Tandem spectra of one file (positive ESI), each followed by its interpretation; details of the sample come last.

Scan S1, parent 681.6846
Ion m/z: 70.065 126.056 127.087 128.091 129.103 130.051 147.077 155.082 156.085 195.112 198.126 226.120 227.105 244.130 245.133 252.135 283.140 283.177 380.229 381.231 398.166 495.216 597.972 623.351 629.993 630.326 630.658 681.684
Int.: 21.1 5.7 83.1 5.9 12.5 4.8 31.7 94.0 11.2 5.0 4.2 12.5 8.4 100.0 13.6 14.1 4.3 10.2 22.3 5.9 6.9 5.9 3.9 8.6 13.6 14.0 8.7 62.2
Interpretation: By mass alone: 147.077 C5H11N2O3+, 129.103 C6H13N2O+, 126.056 C6H8NO2+, 70.065 C4H8N+. Eluted at 2.4 min.

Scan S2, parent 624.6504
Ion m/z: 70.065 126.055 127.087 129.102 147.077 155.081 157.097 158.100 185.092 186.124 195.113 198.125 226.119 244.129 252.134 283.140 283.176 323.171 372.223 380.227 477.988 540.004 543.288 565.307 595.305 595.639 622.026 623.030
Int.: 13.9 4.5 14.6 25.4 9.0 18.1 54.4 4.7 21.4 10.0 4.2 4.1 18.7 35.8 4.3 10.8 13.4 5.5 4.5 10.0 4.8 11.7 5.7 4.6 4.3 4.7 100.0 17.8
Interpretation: By mass alone: 147.077 C5H11N2O3+, 70.065 C4H8N+. Eluted at 2.5 min.

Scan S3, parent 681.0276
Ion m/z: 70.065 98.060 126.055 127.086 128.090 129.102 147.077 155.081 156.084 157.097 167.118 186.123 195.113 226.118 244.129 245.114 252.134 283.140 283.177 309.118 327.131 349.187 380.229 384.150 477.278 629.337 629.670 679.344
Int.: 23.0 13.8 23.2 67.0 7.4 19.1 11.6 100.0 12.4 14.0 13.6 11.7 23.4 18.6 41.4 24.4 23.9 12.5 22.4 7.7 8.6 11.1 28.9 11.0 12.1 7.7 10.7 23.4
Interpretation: By mass alone: 147.077 C5H11N2O3+, 70.065 C4H8N+. Eluted at 2.7 min.

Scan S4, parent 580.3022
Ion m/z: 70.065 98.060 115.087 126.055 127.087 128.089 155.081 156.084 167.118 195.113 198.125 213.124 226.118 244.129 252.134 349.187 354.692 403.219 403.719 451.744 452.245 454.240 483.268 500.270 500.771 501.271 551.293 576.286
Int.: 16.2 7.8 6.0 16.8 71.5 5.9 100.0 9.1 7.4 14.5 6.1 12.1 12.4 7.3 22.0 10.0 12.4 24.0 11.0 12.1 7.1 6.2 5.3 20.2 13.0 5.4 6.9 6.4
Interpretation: By mass alone: 115.087 C5H11N2O+, 70.065 C4H8N+. Eluted at 2.7 min.

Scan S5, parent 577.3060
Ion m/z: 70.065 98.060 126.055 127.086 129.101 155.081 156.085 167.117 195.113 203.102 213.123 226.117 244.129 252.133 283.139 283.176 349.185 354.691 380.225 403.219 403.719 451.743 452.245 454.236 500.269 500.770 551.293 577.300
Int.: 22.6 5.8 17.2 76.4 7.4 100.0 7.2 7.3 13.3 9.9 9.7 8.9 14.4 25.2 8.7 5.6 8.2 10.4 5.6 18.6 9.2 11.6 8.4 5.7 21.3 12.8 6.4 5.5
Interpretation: By mass alone: 70.065 C4H8N+. Eluted at 2.7 min.

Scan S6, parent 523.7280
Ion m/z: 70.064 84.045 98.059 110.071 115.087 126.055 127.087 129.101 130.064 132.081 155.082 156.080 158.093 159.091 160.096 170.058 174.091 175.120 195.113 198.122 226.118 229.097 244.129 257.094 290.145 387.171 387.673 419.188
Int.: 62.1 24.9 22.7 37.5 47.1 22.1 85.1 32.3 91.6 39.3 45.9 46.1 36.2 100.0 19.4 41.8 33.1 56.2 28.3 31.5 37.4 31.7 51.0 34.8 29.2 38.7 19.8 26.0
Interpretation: By mass alone: 132.081 C9H10N+, 115.087 C5H11N2O+, 110.071 C5H8N3+, 84.045 C4H6NO+. Eluted at 2.7 min.

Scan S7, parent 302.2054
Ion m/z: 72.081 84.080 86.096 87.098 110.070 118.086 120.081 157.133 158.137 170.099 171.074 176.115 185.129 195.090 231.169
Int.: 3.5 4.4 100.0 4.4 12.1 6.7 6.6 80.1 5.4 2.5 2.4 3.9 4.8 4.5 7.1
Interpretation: By mass alone: 118.086 C5H12NO2+, 86.096 C5H12N+. Eluted at 2.8 min.

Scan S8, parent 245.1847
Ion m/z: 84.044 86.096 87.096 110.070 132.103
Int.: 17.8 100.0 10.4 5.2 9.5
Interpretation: Likely formula C12H24N2O3 ([M+H]+, ion C12H25N2O3+). Class: Carboxylic acids and derivatives. (p = 0.74). Eluted at 2.9 min.
Structure candidates for C12H24N2O3 [M+H]+, most likely first: 0.18 Leucylleucine, CC(C)CC(N)C(=O)NC(CC(C)C)C(=O)O; 0.06 H-Leu-Ile-OH, CCC(C)C(NC(=O)C(N)CC(C)C)C(=O)O; 0.76 none of these

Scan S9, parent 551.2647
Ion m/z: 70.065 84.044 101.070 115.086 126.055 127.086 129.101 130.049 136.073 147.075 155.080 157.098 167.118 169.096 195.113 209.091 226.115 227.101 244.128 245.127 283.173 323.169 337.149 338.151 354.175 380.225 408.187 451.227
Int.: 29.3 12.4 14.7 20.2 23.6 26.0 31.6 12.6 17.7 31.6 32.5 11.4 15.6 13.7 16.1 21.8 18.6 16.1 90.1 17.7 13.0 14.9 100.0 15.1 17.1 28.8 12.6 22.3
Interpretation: By mass alone: 101.070 C4H9N2O+, 84.044 C4H6NO+, 70.065 C4H8N+. Eluted at 2.9 min.

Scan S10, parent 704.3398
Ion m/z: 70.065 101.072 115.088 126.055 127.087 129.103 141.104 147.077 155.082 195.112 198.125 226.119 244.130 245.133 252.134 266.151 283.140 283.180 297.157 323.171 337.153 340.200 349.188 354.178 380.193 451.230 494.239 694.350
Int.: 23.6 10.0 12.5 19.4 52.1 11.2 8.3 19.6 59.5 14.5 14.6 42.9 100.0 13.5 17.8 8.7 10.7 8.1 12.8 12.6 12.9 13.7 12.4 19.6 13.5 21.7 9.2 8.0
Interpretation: By mass alone: 141.104 C7H13N2O+, 129.103 C6H13N2O+, 115.088 C5H11N2O+, 101.072 C4H9N2O+, 70.065 C4H8N+. Eluted at 2.9 min.

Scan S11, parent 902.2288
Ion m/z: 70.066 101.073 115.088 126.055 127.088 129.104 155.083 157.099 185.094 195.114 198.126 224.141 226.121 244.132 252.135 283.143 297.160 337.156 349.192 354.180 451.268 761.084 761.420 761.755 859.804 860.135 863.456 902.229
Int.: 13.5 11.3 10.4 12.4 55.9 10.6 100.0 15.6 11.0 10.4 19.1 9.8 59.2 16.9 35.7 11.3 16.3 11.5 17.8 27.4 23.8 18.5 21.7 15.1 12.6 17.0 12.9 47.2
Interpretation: By mass alone: 127.088 C6H11N2O+, 70.066 C4H8N+. Eluted at 2.9 min.

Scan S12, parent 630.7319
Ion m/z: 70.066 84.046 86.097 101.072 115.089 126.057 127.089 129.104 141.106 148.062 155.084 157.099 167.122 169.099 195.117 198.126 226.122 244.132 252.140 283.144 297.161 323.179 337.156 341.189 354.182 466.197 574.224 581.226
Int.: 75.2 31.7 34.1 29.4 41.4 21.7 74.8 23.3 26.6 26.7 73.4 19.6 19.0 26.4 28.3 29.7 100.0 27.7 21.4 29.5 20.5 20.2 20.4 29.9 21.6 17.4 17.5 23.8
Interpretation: By mass alone: 86.097 C5H12N+, 70.066 C4H8N+. Eluted at 2.9 min.

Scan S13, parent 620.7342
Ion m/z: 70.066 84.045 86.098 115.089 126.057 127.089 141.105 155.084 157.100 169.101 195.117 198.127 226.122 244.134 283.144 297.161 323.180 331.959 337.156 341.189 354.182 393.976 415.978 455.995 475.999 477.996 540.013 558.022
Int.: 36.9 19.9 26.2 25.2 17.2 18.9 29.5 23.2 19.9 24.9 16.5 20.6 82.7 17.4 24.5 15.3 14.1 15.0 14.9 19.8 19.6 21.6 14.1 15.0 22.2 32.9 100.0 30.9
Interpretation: By mass alone: 84.045 C4H6NO+, 70.066 C4H8N+. Eluted at 3.0 min.

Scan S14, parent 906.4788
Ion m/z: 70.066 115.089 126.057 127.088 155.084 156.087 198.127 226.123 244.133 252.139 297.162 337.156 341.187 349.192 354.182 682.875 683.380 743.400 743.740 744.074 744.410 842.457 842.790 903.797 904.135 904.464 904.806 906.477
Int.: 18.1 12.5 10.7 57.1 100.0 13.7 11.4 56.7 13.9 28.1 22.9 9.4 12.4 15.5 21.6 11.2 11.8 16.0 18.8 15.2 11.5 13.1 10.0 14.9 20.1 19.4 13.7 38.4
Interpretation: By mass alone: 70.066 C4H8N+. Eluted at 3.0 min.

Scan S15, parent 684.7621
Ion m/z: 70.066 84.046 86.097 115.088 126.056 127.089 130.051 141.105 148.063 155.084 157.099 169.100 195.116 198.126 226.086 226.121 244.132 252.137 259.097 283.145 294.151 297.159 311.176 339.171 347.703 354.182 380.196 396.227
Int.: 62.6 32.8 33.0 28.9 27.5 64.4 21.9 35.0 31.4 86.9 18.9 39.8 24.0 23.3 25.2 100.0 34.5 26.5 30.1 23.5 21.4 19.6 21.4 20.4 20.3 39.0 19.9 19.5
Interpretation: By mass alone: 126.056 C6H8NO2+, 115.088 C5H11N2O+, 86.097 C5H12N+, 84.046 C4H6NO+, 70.066 C4H8N+. Eluted at 3.0 min.

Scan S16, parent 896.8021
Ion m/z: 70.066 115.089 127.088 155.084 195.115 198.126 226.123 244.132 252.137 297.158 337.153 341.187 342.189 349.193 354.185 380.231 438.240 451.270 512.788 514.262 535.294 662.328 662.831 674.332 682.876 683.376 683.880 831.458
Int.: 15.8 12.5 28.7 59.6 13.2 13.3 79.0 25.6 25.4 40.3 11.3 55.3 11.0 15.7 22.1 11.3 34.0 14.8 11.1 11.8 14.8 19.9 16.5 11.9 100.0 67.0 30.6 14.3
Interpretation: By mass alone: 70.066 C4H8N+. Eluted at 3.0 min.

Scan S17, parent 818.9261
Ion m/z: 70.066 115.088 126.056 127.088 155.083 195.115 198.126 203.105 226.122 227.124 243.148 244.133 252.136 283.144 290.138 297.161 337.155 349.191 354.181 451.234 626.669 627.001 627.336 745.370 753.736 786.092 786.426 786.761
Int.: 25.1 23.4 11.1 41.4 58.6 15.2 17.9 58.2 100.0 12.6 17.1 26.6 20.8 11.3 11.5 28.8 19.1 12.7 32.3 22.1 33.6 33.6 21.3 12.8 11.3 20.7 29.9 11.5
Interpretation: By mass alone: 126.056 C6H8NO2+, 70.066 C4H8N+. Eluted at 3.0 min.

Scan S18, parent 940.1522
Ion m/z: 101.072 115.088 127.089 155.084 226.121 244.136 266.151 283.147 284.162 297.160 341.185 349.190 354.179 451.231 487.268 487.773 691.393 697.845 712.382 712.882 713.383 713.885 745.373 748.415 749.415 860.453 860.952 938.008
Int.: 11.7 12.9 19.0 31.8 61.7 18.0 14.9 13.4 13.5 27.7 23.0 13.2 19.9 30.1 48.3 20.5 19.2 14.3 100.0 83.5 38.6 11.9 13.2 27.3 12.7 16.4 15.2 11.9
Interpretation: By mass alone: 115.088 C5H11N2O+, 101.072 C4H9N2O+. Eluted at 3.1 min.

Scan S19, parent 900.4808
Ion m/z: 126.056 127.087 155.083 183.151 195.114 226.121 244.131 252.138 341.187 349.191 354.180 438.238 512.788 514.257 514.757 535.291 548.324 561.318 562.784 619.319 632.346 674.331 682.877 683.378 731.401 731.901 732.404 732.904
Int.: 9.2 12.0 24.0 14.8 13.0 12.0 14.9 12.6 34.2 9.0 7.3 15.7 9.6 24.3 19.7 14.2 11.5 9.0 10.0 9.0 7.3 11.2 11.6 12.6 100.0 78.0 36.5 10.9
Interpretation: By mass alone: 127.087 C6H11N2O+, 126.056 C6H8NO2+. Eluted at 3.2 min.

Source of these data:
Sample origin: Homo sapiens
Instrument: maXis
Study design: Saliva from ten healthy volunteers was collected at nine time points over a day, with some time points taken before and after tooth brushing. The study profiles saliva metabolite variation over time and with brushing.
Run details: material: saliva; time: time point 6; method: Vials; extract: methanol
Data set: SEED - Saliva Metabolomics
Keywords: SEED, Saliva
Accession: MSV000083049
